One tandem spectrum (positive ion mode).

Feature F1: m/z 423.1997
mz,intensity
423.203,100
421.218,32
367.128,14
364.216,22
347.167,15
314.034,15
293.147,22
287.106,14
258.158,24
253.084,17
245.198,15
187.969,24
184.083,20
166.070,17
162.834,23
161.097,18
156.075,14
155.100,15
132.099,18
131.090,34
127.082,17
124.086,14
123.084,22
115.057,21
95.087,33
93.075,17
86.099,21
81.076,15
Composition C20H32NaO8+; not identified further. Another ion of the same compound would help confirm this. Much of the strong signal is not assigned to this ion. tR 168 s.

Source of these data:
Organism or sample type: Mus musculus
MS platform: maXis
Material: heart tissue
Health: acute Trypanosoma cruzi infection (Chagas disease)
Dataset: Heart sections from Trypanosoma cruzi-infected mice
